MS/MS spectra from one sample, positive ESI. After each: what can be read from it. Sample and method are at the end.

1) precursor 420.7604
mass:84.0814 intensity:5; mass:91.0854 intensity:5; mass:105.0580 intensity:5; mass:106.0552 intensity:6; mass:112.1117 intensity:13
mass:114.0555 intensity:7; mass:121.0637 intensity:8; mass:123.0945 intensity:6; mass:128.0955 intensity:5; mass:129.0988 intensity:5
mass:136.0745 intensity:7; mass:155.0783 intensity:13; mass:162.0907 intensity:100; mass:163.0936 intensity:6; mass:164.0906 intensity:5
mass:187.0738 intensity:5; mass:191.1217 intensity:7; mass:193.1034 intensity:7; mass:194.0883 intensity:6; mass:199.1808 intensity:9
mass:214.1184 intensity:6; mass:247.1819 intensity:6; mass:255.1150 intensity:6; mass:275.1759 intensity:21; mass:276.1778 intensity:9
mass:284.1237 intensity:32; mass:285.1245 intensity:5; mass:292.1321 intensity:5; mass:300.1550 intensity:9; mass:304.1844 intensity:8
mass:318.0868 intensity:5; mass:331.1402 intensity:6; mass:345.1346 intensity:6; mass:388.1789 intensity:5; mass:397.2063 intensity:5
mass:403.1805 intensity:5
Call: Small ions: 114.0555 C5H8NO2+, 112.1117 C7H14N+, 84.0814 C5H10N+. Retention 182 s.

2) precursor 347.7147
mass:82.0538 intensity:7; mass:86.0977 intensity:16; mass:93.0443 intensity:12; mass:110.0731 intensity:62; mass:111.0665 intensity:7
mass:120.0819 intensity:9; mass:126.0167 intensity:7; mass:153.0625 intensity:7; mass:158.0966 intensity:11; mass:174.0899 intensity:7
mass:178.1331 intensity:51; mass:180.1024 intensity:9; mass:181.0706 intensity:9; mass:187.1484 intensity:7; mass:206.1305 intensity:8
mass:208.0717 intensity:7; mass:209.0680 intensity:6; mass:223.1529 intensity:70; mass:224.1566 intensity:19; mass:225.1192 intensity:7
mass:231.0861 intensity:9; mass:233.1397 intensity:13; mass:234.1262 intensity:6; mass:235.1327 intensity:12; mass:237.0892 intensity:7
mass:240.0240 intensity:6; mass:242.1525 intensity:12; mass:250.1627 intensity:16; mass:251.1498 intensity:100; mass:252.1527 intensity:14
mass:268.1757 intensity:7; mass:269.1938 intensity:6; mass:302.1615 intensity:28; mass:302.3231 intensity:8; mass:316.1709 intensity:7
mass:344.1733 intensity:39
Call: Small ions: 111.0665 C4H7N4+, 93.0443 C5H5N2+. Retention 208 s.

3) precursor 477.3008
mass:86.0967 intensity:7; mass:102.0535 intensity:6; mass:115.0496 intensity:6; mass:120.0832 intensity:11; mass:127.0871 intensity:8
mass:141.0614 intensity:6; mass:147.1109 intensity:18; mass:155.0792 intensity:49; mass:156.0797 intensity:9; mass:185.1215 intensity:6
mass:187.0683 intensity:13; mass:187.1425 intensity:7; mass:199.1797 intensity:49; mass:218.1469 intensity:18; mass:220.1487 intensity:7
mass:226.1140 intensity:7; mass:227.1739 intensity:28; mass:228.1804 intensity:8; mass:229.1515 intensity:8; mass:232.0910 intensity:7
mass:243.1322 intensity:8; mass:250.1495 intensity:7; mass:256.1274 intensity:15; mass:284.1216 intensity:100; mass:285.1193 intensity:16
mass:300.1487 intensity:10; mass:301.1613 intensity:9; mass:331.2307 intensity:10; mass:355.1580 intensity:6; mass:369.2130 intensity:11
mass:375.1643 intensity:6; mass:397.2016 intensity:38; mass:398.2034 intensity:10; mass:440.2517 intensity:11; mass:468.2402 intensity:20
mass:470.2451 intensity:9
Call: Small ions: 127.0871 C6H11N2O+, 115.0496 C4H7N2O2+, 86.0967 C5H12N+. Retention 213 s.

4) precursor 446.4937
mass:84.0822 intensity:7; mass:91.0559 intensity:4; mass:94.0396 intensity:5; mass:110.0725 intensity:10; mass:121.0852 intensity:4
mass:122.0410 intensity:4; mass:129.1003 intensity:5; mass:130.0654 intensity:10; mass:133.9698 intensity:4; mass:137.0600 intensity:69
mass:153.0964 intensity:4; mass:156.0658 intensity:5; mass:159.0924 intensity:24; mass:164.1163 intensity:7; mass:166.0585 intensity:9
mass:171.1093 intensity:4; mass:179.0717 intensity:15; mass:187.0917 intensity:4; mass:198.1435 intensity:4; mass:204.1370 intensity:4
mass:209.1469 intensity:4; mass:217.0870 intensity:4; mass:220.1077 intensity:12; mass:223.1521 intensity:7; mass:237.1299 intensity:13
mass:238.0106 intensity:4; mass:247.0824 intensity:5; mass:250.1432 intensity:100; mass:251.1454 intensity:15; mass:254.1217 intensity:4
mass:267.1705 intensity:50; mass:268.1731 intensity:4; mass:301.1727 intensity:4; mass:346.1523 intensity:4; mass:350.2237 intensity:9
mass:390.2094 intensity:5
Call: Small ions: 137.0600 C8H9O2+, 130.0654 C9H8N+, 94.0396 C4H4N3+. Retention 221 s.

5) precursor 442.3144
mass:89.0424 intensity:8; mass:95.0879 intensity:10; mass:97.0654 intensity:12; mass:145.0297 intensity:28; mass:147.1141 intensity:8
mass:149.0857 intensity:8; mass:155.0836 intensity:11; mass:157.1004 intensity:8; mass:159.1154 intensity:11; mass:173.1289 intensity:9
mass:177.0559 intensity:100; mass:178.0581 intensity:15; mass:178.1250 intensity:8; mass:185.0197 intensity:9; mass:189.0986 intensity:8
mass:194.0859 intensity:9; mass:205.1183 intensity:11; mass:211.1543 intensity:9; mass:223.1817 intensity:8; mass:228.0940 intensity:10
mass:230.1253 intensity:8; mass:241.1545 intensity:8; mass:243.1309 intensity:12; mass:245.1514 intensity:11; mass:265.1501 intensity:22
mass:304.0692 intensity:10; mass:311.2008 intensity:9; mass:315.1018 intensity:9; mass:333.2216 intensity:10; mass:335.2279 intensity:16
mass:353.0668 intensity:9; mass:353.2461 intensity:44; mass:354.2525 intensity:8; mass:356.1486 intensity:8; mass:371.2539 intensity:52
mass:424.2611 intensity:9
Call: Best ion formula, uncertain: C24H44NO6+. Retention 239 s.

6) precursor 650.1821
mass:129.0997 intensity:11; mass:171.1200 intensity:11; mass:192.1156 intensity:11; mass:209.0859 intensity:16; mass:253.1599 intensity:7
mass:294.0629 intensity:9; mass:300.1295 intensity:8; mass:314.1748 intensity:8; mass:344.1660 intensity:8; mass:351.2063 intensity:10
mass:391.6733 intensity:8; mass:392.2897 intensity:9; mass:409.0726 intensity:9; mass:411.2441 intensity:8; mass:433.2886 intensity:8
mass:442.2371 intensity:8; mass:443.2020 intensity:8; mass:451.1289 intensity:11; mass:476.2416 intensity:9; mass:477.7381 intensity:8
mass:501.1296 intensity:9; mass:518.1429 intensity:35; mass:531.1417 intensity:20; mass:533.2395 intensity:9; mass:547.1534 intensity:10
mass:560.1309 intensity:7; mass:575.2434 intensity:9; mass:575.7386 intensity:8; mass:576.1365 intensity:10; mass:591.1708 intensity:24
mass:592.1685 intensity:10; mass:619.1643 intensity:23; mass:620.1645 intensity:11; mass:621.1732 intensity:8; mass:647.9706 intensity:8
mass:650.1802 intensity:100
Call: Losses from the precursor: C5H8O4 to 518.1429. Retention 263 s.

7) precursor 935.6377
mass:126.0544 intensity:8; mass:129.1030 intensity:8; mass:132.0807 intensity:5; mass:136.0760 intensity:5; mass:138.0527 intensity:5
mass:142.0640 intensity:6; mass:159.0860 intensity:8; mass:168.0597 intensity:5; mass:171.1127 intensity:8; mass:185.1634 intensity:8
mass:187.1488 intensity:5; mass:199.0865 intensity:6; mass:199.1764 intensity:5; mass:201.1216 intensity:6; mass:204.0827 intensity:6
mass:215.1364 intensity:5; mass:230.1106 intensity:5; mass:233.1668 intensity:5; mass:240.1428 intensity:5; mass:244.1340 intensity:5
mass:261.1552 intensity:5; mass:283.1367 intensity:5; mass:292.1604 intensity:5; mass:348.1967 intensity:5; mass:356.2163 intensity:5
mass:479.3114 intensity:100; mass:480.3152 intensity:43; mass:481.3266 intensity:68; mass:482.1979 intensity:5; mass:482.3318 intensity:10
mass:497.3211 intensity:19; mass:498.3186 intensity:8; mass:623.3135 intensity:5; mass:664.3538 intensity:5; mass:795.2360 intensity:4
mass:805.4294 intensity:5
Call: Best ion formula, uncertain: C58H88NaO8+. This scan alone may not settle the call. (p = 0.73). Retention 384 s.
Fragment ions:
- 187.1488 C14H19+
- 479.3114 C29H44NaO4+
- 481.3266 C29H46NaO4+

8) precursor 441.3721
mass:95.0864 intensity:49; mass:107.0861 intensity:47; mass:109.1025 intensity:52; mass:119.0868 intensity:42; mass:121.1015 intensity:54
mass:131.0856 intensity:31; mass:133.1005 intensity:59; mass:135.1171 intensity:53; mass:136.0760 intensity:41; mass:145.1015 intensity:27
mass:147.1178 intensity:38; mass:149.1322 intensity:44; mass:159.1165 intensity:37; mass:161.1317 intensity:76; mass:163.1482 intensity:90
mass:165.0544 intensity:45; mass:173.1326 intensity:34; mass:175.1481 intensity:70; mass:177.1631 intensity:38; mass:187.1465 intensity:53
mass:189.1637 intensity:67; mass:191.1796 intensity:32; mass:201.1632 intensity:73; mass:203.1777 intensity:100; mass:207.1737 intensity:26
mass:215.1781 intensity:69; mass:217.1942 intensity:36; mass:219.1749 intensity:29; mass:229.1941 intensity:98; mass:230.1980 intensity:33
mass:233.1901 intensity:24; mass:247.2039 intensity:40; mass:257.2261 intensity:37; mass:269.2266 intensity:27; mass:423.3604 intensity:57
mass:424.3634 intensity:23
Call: Ion formula C30H49O2+; adduct and structure open. Class: Prenol lipids. (p = 1.00). Retention 438 s.
Fragment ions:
- 95.0864 C7H11+
- 107.0861 C8H11+
- 121.1015 C9H13+
- 131.0856 C10H11+
- 133.1005 C10H13+
- 135.1171 C10H15+
- 145.1015 C11H13+
- 149.1322 C11H17+
- 159.1165 C12H15+
- 161.1317 C12H17+
- 163.1482 C12H19+
- 173.1326 C13H17+
- 175.1481 C13H19+
- 177.1631 C13H21+
- 189.1637 C14H21+
- 191.1796 C14H23+
- 201.1632 C15H21+
- 207.1737 C14H23O+
- 217.1942 C16H25+
- 219.1749 C15H23O+
- 229.1941 C17H25+
- 233.1901 C16H25O+
- 257.2261 C19H29+
- 269.2266 C20H29+
- 423.3604 C30H47O+ (H2O lost)

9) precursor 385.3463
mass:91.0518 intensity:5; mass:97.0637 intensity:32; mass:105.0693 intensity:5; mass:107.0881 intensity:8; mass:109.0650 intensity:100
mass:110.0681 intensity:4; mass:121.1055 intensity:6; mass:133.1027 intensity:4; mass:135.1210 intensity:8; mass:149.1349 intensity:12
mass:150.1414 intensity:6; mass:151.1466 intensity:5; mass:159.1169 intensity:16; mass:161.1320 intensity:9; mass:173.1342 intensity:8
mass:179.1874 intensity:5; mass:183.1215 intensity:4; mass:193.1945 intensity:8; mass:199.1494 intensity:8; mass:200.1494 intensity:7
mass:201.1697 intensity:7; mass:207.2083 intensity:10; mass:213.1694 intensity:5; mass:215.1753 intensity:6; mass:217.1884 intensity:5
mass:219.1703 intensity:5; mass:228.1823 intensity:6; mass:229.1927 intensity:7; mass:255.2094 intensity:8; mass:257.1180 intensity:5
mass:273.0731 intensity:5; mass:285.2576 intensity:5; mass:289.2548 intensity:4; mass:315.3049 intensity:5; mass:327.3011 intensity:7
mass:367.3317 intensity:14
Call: C27H45O+; most likely C27H44O as [M+H]+. No structure assigned. Class: Steroids and steroid derivatives. (p = 0.79). Retention 602 s.
Fragment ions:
- 105.0693 C8H9+
- 109.0650 C7H9O+
- 159.1169 C12H15+
- 161.1320 C12H17+
- 193.1945 C14H25+
- 255.2094 C19H27+
- 285.2576 C21H33+
- 315.3049 C23H39+ (C4H6O lost)

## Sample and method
Organism or sample type: Mus musculus
MS platform: impact
Extract: methanol-water (1:1)
Health: healthy
Material: caecum tissue
Method: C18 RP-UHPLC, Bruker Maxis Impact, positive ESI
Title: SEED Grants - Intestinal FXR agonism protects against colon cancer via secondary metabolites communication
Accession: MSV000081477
